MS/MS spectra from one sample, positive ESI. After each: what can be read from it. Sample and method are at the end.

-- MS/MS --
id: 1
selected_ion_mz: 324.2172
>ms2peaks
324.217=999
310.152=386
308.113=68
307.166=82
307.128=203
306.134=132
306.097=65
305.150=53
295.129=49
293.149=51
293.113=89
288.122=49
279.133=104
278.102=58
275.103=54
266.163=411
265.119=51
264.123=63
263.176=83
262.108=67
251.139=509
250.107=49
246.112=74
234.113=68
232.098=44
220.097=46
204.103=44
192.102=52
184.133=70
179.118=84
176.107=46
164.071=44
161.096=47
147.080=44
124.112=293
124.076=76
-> The ion is C18H30NO4+. This scan alone may not settle the call. RT 3.8 min.

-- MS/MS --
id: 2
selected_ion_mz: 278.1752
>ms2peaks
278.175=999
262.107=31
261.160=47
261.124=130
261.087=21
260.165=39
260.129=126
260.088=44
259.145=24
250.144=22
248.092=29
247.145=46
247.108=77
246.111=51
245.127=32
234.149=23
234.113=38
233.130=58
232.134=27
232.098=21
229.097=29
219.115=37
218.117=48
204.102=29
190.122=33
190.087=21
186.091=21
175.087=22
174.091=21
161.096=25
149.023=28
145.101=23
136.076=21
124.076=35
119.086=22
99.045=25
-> Ion formula probably C16H24NO3+. RT 3.8 min.

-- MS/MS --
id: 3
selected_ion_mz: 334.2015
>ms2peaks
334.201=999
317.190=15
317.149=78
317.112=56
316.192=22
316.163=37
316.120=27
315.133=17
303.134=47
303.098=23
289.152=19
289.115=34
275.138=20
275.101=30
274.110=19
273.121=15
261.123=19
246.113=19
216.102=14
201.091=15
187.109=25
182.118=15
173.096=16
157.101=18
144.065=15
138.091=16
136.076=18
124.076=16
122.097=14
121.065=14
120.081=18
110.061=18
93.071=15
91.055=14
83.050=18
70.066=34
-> Ion formula probably C19H28NO4+. RT 3.8 min.

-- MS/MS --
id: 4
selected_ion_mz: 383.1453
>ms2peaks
383.143=868 [precursor]
366.155=295
366.119=772 [C17H20NO8+ (loss of NH3)]
365.173=374
365.133=999
351.118=384
348.109=373 [C17H18NO7+ (loss of H2O + NH3)]
347.120=336
338.125=378 [C16H20NO7+ (loss of CH3NO)]
337.136=466
333.108=457 [C16H17N2O6+ (loss of CH6O2)]
323.122=285
322.129=340 [C16H20NO6+ (loss of CH3NO2)]
320.114=357 [C16H18NO6+ (loss of CH5NO2)]
319.124=284
306.098=367 [C15H16NO6+ (loss of C2H7NO2)]
305.111=357 [C12H19NO8+•]
301.109=317
278.103=348 [C14H16NO5+]
274.107=302 [C15H16NO4+]
247.189=337
246.113=331 [C14H16NO3+]
244.097=280 [C14H14NO3+]
189.091=326 [C12H13O2+]
173.096=296 [C12H13O+]
164.071=288 [C9H10NO2+]
124.076=317 [C7H10NO+]
119.086=430 [C9H11+]
110.061=306 [C6H8NO+]
109.066=316 [C7H9O+]
106.074=333
105.070=684 [C8H9+]
93.070=293 [C7H9+]
83.050=344 [C5H7O+]
70.066=360 [C4H8N+]
69.034=278 [C4H5O+]
-> Ion formula probably C17H23N2O8+. This scan alone may not settle the call. RT 3.8 min.

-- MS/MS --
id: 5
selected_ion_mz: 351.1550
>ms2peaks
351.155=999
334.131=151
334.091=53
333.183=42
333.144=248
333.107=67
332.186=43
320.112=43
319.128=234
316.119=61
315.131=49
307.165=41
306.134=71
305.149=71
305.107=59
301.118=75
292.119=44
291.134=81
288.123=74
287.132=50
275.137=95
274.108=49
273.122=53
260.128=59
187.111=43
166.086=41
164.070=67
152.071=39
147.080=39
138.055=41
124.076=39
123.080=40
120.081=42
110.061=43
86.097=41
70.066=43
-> The ion is C17H23N2O6+. RT 3.8 min.

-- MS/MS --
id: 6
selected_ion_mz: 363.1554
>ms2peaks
363.155=999 [precursor]
346.167=49
346.131=99 [C18H20NO6+ (loss of NH3)]
345.182=47
345.144=239
345.104=85
332.187=219
332.124=42
331.129=118 [C17H19N2O5+ (loss of CH4O)]
319.165=42 [C17H23N2O4+ (loss of CO2)]
318.139=79
318.100=50
317.148=95
317.109=69
303.132=58
301.118=44 [C16H17N2O4+ (loss of C2H6O2)]
299.132=41
285.122=49 [C13H19NO6+•]
277.119=86 [C14H17N2O4+ (loss of C4H6O2)]
272.129=43 [C16H18NO3+ (loss of C2H5NO3)]
243.066=42 [C14H11O4+]
213.091=49 [C14H13O2+]
187.076=42 [C12H11O2+]
185.096=45 [C13H13O+]
175.075=40 [C11H11O2+]
171.081=44 [C12H11O+]
161.096=41 [C11H13O+]
157.101=44
138.055=43 [C7H8NO2+]
124.112=45 [C8H14N+]
120.081=44 [C8H10N+]
111.045=53 [C6H7O2+]
110.061=43 [C6H8NO+]
99.045=44 [C5H7O2+]
95.050=52 [C6H7O+]
86.097=56 [C5H12N+]
-> Ion formula probably C18H23N2O6+. RT 3.9 min.

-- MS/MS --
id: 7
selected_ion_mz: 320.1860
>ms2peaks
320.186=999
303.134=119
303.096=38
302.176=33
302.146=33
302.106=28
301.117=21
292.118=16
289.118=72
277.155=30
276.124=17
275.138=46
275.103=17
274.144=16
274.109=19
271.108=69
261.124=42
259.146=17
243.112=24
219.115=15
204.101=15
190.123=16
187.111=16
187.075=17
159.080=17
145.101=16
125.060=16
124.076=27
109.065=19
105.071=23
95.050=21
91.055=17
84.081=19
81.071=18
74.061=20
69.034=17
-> The ion is C18H26NO4+. This scan alone may not settle the call. RT 3.9 min.

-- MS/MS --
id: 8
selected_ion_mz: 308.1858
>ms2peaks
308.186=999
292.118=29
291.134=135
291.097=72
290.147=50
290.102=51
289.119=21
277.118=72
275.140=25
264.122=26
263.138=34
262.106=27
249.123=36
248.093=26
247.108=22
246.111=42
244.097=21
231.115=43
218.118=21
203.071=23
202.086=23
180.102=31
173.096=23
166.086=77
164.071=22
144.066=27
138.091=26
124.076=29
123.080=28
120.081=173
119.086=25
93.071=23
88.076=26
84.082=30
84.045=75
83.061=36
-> Likely formula C17H25NO4 ([M+H]+, ion C17H26NO4+). RT 3.9 min.

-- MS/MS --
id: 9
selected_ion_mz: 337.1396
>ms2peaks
337.139=999 [precursor]
320.150=84
320.113=180 [C16H18NO6+ (loss of NH3)]
319.167=153
319.128=342
319.090=62
305.150=120
305.113=307 [C15H17N2O5+ (loss of CH4O)]
302.103=58 [C16H16NO5+ (loss of H2O + NH3)]
301.116=52
293.150=64 [C15H21N2O4+ (loss of CO2)]
292.116=79
291.132=129
287.139=76
287.103=124 [C15H15N2O4+ (loss of CH6O2)]
277.118=130
276.125=59 [C15H18NO4+ (loss of CH3NO2)]
274.108=89 [C15H16NO4+ (loss of CH5NO2)]
273.121=66 [C12H19NO6+•]
260.091=68
259.110=82
246.113=51 [C14H16NO3+ (loss of C2H5NO3)]
232.097=84 [C13H14NO3+]
231.101=50
201.091=55 [C13H13O2+]
175.075=50 [C11H11O2+]
173.097=53 [C12H13O+]
164.071=65 [C9H10NO2+]
161.096=53 [C11H13O+]
152.071=56 [C8H10NO2+]
124.076=65 [C7H10NO+]
123.056=50 [C6H7N2O+]
120.081=119 [C8H10N+]
110.061=52 [C6H8NO+]
93.071=60 [C7H9+]
72.082=60 [C4H10N+]
-> The ion is C16H21N2O6+. RT 3.9 min.

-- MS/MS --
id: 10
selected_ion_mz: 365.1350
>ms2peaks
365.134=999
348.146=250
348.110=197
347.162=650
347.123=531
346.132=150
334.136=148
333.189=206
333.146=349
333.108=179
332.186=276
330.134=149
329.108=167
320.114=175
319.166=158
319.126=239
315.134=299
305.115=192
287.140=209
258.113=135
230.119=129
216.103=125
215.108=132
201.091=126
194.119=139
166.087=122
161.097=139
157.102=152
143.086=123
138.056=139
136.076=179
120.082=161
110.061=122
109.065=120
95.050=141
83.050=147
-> Losses from the precursor: NH3 to 348.110, CH3NO to 320.114, C2H4O2 to 305.115. Small ions: 157.102 C12H13+, 143.086 C11H11+, 138.056 C7H8NO2+, 136.076 C8H10NO+, 110.061 C6H8NO+, 109.065 C7H9O+. RT 3.9 min.

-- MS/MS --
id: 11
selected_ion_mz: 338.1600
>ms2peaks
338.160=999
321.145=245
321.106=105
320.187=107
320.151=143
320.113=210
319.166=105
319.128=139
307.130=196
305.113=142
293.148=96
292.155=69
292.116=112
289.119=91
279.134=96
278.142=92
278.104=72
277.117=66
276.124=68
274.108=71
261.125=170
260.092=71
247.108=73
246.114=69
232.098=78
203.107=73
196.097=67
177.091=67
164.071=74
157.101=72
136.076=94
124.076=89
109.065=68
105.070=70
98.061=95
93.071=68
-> Ion formula probably C17H24NO6+. This scan alone may not settle the call. RT 3.9 min.

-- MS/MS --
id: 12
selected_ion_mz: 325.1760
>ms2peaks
325.178=999 [precursor]
310.152=92
308.187=37
308.151=36 [C16H22NO5+ (loss of NH3)]
308.112=103
307.168=79
307.129=128
294.098=39
293.151=34 [C15H21N2O4+ (loss of CH4O)]
293.114=140
290.104=40
280.119=73 [C14H18NO5+ (loss of C2H7N)]
279.134=67 [C14H19N2O4+ (loss of C2H6O)]
275.104=146
266.164=82 [C14H22N2O3+•]
265.119=50 [C13H17N2O4+ (loss of C3H8O)]
262.109=70 [C14H16NO4+ (loss of C2H9NO)]
251.140=146 [C13H19N2O3+ (loss of C3H6O2)]
248.091=47
247.108=42 [C13H15N2O3+ (loss of C3H10O2)]
246.114=36 [C14H16NO3+ (loss of C2H9NO2)]
234.112=52
220.098=39 [C12H14NO3+]
218.118=37 [C13H16NO2+]
210.161=39
204.103=36 [C12H14NO2+]
203.108=36 [C13H15O2+]
190.087=41 [C11H12NO2+]
189.092=36 [C12H13O2+]
175.113=35 [C12H15O+]
173.097=37 [C12H13O+]
164.071=39 [C9H10NO2+]
145.101=34 [C11H13+]
138.092=36 [C8H12NO+]
124.112=80 [C8H14N+]
124.076=61 [C7H10NO+]
-> Ion formula probably C16H25N2O5+. RT 3.9 min.

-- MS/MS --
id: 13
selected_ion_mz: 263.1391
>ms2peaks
263.139=999 [precursor]
246.150=19
246.112=101
246.076=29
245.130=86 [C14H17N2O2+ (loss of H2O)]
245.091=33
245.058=32
235.145=19 [C13H19N2O2+ (loss of CO)]
232.096=29
231.113=60 [C13H15N2O2+ (loss of CH4O)]
228.122=42
218.118=47 [C13H16NO2+ (loss of CH3NO)]
218.095=51 [C13H14O3+•]
217.123=19
217.086=22 [C13H13O3+ (loss of CH6N2)]
204.102=31 [C12H14NO2+ (loss of C2H5NO)]
203.122=24
201.130=22
200.128=61
182.118=51 [C10H16NO2+ (loss of C4H3NO)]
176.107=26 [C11H14NO+ (loss of C3H5NO2)]
172.133=57
161.096=22 [C11H13O+]
145.101=27 [C11H13+]
143.086=20 [C11H11+]
129.091=46 [C7H13O2+]
122.097=52 [C8H12N+]
120.081=56 [C8H10N+]
119.086=22 [C9H11+]
116.071=56 [C5H10NO2+]
105.070=23 [C8H9+]
97.065=53 [C6H9O+]
91.055=23 [C7H7+]
81.071=25 [C6H9+]
70.066=21 [C4H8N+]
69.071=116 [C5H9+]
-> Ion formula probably C14H19N2O3+. RT 3.9 min.

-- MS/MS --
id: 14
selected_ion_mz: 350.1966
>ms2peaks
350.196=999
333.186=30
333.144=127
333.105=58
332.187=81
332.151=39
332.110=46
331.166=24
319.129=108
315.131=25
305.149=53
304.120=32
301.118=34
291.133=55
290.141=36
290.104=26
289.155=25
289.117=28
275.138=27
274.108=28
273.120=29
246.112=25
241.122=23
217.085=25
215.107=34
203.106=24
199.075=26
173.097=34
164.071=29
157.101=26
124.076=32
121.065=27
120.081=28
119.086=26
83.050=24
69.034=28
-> Ion formula probably C19H28NO5+. RT 3.9 min.

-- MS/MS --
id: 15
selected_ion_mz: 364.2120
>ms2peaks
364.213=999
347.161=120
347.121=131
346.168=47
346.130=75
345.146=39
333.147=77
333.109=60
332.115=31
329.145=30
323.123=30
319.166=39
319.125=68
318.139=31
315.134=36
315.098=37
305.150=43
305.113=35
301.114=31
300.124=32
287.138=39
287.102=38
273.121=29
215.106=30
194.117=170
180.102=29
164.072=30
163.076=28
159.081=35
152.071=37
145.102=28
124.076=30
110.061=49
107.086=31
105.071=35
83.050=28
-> Ion formula probably C20H30NO5+. This scan alone may not settle the call. RT 4.0 min.

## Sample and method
Source given for the study: environmental samples
Material: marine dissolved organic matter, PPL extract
Method: laboratory 12
Extract: PPL solid-phase extraction
Project: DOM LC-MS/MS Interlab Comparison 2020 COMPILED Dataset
